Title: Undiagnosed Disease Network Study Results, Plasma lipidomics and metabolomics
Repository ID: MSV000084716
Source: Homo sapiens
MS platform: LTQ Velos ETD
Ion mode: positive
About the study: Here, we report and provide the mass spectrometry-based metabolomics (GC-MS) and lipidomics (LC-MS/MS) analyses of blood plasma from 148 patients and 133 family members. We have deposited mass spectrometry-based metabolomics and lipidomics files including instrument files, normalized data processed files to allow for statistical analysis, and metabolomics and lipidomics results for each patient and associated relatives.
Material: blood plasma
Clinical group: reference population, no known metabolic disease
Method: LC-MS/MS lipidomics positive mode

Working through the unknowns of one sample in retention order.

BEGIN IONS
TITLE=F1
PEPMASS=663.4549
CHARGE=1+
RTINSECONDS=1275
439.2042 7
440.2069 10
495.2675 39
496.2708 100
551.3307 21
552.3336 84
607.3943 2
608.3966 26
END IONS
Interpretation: Likely Tris(2,4-di-tert-butylphenyl)phosphate, CC(C)(C)c1ccc(OP(=O)(Oc2ccc(C(C)(C)C)cc2C(C)(C)C)Oc2ccc(C(C)(C)C)cc2C(C)(C)C)c(C(C)(C)C)c1 (C42H63O4P, [M+H]+).

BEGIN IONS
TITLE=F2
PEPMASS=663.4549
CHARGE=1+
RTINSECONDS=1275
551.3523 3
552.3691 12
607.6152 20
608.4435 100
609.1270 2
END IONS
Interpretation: Composition C42H64O4P+; not identified further. A better scan would help confirm this. Some main peaks are unassigned, so the spectrum may be mixed.

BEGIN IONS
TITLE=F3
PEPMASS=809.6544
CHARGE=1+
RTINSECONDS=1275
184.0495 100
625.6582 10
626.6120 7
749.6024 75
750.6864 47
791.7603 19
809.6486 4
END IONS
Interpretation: Best ion formula, uncertain: C47H90N2O6P+. A better scan would help confirm this.

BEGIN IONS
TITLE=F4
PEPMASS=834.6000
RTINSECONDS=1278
146.9824 45 C2H5NaO4P+
184.0741 3
491.2551 4
629.5527 23 C41H73O4+
630.5574 4
651.5344 100
652.5390 15
775.5272 59 C43H77NaO8P+ (loss of C3H9N)
776.5322 10
834.6020 33 precursor
END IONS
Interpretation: Best ion formula, uncertain: C46H86NNaO8P+. Estimated probability 0.59.

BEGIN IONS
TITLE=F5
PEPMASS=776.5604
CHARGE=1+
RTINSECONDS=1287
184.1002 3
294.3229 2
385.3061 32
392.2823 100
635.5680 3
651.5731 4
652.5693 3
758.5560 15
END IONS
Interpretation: Best ion formula, uncertain: C45H79NO7P+.

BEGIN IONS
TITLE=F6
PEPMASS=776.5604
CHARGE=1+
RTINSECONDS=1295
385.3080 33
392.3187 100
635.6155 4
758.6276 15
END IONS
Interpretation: Composition C45H79NO7P+; not identified further. A better scan would help confirm this.

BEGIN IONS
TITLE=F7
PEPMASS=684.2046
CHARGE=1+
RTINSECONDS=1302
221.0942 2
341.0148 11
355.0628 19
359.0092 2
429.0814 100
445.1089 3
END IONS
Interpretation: Likely siloxane background ion. A better scan would help confirm this. Estimated probability 0.93.

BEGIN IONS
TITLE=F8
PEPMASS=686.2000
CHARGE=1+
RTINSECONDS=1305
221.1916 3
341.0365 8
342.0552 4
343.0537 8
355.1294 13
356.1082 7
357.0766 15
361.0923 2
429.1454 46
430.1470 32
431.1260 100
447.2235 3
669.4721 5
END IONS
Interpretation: Likely siloxane background ion. A better scan would help confirm this. Estimated probability 0.93.

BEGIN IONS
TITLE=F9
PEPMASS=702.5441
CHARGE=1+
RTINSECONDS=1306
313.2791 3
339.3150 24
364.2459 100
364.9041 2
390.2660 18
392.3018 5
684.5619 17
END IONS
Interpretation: Composition C39H77NO7P+; not identified further. A better scan would help confirm this.

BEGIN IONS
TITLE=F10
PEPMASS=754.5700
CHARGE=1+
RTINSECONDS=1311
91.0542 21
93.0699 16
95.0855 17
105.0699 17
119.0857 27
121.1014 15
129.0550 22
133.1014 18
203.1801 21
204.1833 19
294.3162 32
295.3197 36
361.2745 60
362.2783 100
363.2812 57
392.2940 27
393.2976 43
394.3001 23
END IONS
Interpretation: Small ions: 133.1014 C10H13+, 129.0550 C6H9O3+, 121.1014 C9H13+, 119.0857 C9H11+, 105.0699 C8H9+, 95.0855 C7H11+, 93.0699 C7H9+, 91.0542 C7H7+. Commonly read as 91.0542 (benzyl or tropylium), though other structures fit. No formula scored well. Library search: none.

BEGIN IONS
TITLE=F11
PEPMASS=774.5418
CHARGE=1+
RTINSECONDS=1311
120.9665 23
125.0003 3
145.9984 6 C2H6NNaO3P+
164.0090 33 C2H8NNaO4P+
184.0741 100
185.0778 18
186.0785 6
307.3008 14 C21H39O+
414.2758 4
445.2710 5
463.2237 20 C23H37NaO6P+
611.5425 7 C41H71O3+
633.5248 41
634.5293 3
651.5352 5
731.5015 51 C41H73NaO7P+ (loss of C2H5N)
732.5060 4
774.5435 5 precursor
END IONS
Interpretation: Best ion formula, uncertain: C43H78NNaO7P+. Likely class: Glycerophospholipids. A better scan would help confirm this. Estimated probability 0.76.

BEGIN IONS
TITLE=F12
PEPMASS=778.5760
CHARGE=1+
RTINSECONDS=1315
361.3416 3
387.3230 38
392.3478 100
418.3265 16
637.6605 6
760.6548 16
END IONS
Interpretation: Best ion formula, uncertain: C45H81NO7P+. A better scan would help confirm this.

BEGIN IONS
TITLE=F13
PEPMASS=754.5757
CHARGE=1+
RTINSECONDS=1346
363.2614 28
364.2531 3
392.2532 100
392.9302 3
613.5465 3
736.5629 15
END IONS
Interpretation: Composition C43H81NO7P+; not identified further. A better scan would help confirm this.

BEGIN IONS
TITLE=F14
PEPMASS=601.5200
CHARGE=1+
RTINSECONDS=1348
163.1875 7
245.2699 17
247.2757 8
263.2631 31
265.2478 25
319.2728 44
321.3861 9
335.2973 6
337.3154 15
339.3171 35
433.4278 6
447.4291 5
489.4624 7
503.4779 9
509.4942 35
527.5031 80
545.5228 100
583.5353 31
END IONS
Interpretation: Best ion formula, uncertain: C39H69O4+. A better scan would help confirm this.

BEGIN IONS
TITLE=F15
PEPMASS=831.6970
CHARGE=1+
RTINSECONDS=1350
125.0004 4 C2H6O4P+
184.0739 100 C5H15NO4P+
END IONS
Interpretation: Likely formula C47H95N2O7P ([M+H]+, ion C47H96N2O7P+). Estimated probability 0.83.
